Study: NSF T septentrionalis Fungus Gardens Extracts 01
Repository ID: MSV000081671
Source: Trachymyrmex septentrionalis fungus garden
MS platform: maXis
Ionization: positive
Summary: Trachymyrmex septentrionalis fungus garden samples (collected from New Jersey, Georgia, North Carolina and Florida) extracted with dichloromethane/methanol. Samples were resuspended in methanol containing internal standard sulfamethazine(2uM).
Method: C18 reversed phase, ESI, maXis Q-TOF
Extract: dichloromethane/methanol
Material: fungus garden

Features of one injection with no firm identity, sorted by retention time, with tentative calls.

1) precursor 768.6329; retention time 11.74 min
311.294, 10000 C20H39O2+ | 766.548, 3750 | 312.298, 2854 | 765.542, 1827 | 733.517, 1051 | 766.615, 792 | 291.234, 757 | 707.530, 727 | 309.293, 518 | 705.516, 483 | 651.466, 473 | 424.221, 448 | 572.467, 408 | 655.504, 398 | 734.527, 398 | 355.174, 369 | 709.805, 363 | 603.490, 344
Annotation: Ion formula probably C45H86NO8+.

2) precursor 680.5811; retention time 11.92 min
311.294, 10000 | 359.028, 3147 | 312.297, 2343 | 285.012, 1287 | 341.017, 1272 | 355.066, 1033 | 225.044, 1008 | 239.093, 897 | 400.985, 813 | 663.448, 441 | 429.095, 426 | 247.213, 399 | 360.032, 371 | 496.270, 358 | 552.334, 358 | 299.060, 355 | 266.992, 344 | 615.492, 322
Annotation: Ion formula probably C41H78NO6+.

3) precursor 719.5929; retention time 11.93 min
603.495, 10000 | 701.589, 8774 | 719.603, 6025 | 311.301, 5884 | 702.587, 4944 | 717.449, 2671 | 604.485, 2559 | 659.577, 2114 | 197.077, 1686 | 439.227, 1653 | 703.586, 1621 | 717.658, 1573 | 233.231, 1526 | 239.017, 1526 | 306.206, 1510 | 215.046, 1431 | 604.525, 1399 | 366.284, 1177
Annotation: Ion formula probably C46H80NaO4+. This scan alone may not settle the call.
